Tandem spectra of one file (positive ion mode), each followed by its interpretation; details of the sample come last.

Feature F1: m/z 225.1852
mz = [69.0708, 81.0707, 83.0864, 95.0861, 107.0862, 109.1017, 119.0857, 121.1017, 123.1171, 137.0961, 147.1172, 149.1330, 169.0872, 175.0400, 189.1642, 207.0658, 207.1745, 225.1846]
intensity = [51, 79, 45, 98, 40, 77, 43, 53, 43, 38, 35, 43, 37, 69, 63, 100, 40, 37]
Ion formula C14H25O2+; adduct and structure open. Estimated probability 1.00. RT = 15.4 min.
Peak formulas, by exact mass: 69.0708 C5H9+ (C9H16O2 lost) | 81.0707 C6H9+ (C8H16O2 lost) | 83.0864 C6H11+ (C8H14O2 lost) | 95.0861 C7H11+ (C7H14O2 lost) | 107.0862 C8H11+ (C6H14O2 lost) | 109.1017 C8H13+ (C6H12O2 lost) | 119.0857 C9H11+ (C5H14O2 lost) | 121.1017 C9H13+ (C5H12O2 lost) | 123.1171 C9H15+ (C5H10O2 lost) | 137.0961 C9H13O+ (C5H12O lost) | 147.1172 C11H15+ (C3H10O2 lost) | 149.1330 C11H17+ (C3H8O2 lost) | 189.1642 C14H21+ (2 H2O lost) | 207.1745 C14H23O+ (H2O lost) | 225.1846 C14H25O2+ precursor

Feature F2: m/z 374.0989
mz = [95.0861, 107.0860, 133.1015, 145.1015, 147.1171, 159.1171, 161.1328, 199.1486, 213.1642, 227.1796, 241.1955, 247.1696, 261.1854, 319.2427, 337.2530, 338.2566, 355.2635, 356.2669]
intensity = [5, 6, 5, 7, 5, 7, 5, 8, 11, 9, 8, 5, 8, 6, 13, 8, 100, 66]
Fragments with one fitting formula: 159.1171 C12H15+, 147.1171 C11H15+, 145.1015 C11H13+, 107.0860 C8H11+, 95.0861 C7H11+. No confident formula. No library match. RT = 15.7 min

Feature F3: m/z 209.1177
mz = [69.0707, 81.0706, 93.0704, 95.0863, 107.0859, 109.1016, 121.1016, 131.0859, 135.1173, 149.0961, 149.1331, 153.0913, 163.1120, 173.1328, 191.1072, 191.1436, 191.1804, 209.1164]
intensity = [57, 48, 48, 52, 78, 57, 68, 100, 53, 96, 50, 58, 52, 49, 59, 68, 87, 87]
C12H17O3+; most likely C12H16O3 as [M+H]+. No structure assigned. Estimated probability 0.85. RT = 15.9 min.
Possible structures for C12H16O3 [M+H]+ (probability): Anisyl butyrate, CCCC(=O)OCc1ccc(OC)cc1 (0.17) | other (0.83)
Peak formulas, by exact mass: 69.0707 C5H9+ (C7H8O3 lost) | 81.0706 C6H9+ (C6H8O3 lost) | 93.0704 C7H9+ (C5H8O3 lost) | 95.0863 C7H11+ (C5H6O3 lost) | 107.0859 C8H11+ (C4H6O3 lost) | 109.1016 C8H13+ (C4H4O3 lost) | 121.1016 C9H13+ (C3H4O3 lost) | 131.0859 C10H11+ (C2H6O3 lost) | 135.1173 C10H15+ (C2H2O3 lost) | 149.0961 C10H13O+ (C2H4O2 lost) | 153.0913 C9H13O2+ (C3H4O lost) | 163.1120 C11H15O+ (CH2O2 lost) | 191.1072 C12H15O2+ (H2O lost) | 209.1164 C12H17O3+ precursor

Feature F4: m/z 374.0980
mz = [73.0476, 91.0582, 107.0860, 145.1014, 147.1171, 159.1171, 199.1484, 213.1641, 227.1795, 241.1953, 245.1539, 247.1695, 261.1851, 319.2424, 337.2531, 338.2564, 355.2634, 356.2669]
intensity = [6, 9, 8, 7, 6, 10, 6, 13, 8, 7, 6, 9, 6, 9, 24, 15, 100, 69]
Fragments with one fitting formula: 159.1171 C12H15+, 147.1171 C11H15+, 145.1014 C11H13+, 107.0860 C8H11+. No confident formula. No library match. RT = 16.4 min

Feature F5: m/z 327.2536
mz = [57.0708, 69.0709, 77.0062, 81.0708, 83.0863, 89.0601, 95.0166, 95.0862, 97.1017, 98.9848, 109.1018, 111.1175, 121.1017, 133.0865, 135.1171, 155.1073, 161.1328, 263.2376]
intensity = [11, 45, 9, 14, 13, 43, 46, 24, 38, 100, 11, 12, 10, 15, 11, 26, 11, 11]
C19H35O4+; most likely C19H34O4 as [M+H]+. No structure assigned. Estimated probability 0.73. RT = 16.8 min.
Peak formulas, by exact mass: 57.0708 C4H9+ | 69.0709 C5H9+ | 81.0708 C6H9+ | 83.0863 C6H11+ | 95.0862 C7H11+ | 97.1017 C7H13+ | 109.1018 C8H13+ | 111.1175 C8H15+ | 121.1017 C9H13+ | 135.1171 C10H15+ (C9H20O4 lost) | 155.1073 C9H15O2+ (C10H20O2 lost) | 161.1328 C12H17+ (C7H18O4 lost) | 263.2376 C18H31O+ (CH2O2 + H2O lost)

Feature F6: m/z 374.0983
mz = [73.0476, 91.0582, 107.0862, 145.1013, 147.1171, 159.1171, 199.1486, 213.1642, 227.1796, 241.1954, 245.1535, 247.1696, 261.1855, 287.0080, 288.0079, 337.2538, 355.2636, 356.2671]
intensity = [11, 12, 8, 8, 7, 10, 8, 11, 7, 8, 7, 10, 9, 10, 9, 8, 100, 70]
Fragments with one fitting formula: 159.1171 C12H15+, 147.1171 C11H15+, 145.1013 C11H13+, 107.0862 C8H11+. No confident formula. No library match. RT = 17.0 min

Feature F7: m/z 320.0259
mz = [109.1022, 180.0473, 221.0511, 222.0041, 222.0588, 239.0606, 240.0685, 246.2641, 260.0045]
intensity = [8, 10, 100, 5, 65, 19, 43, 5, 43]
C11H14NO6S2+; most likely C11H13NO6S2 as [M+H]+. No structure assigned. Estimated probability 0.71. RT = 17.1 min.
Peak formulas, by exact mass: 109.1022 C8H13+ | 221.0511 C11H11NO2S+• | 222.0041 C10H8NOS2+ (CH6O5 lost) | 222.0588 C11H12NO2S+ (H2O4S lost) | 260.0045 C9H10NO4S2+ (C2H4O2 lost)

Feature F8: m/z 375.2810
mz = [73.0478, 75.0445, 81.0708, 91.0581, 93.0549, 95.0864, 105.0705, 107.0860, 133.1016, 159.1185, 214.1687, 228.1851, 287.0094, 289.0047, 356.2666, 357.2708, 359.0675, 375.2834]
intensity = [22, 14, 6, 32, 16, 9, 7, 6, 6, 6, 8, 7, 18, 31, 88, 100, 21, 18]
Mass differences fit H2O to 357.2708. Fragments with one fitting formula: 133.1016 C10H13+, 107.0860 C8H11+, 105.0705 C8H9+, 95.0864 C7H11+, 93.0549 C3H9O3+, 81.0708 C6H9+, 75.0445 C3H7O2+. No confident formula. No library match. RT = 17.1 min

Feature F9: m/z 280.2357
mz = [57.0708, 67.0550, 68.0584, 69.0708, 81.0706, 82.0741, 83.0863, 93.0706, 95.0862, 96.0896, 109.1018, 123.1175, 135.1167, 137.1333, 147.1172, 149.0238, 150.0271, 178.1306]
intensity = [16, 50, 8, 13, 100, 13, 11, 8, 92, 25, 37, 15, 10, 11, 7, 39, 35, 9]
Ion formula C18H31O2+; adduct and structure open. Class: Fatty Acyls. What was isolated is the M+1 isotope of that ion. Estimated probability 0.98. RT = 17.3 min

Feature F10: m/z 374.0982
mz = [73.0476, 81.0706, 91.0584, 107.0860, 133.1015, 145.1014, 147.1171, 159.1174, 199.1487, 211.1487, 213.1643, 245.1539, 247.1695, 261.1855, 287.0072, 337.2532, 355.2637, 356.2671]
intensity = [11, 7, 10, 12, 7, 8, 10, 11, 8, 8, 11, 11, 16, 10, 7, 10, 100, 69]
Fragments with one fitting formula: 159.1174 C12H15+, 147.1171 C11H15+, 145.1014 C11H13+, 133.1015 C10H13+, 107.0860 C8H11+, 81.0706 C6H9+. No confident formula. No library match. RT = 17.3 min

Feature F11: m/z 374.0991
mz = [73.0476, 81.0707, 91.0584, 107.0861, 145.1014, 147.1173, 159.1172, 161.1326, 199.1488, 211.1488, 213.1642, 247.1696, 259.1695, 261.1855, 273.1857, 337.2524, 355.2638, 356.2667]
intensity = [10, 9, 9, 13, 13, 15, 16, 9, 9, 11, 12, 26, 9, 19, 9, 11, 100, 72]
Fragments with one fitting formula: 161.1326 C12H17+, 159.1172 C12H15+, 147.1173 C11H15+, 145.1014 C11H13+, 107.0861 C8H11+, 81.0707 C6H9+. No confident formula. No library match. RT = 18.2 min

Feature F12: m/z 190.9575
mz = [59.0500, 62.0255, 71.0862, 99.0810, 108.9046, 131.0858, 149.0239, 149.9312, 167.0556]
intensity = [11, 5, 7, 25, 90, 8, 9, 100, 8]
No confident formula. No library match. RT = 18.3 min

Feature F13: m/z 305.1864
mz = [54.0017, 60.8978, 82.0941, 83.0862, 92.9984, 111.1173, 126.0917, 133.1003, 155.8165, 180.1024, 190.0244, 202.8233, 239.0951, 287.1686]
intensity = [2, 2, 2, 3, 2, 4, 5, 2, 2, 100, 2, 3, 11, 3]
Formula candidates: C17H25N2O3+ (48% of fragment height). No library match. RT = 18.3 min

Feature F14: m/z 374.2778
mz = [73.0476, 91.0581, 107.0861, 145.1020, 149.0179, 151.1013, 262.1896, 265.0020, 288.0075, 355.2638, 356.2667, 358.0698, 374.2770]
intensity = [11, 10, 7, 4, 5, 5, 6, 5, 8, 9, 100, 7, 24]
Ion formula probably C24H37O3+. What was isolated is the M+1 isotope of that ion. RT = 19.5 min

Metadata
Sample origin: Mus musculus
MS platform: Q-Exactive
Study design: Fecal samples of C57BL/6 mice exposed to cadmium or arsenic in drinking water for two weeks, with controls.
Run details: medium: drinking water; time: 2 weeks exposure; strain: C57BL/6; material: feces; method: nanoLC Q-Exactive positive DDA
Data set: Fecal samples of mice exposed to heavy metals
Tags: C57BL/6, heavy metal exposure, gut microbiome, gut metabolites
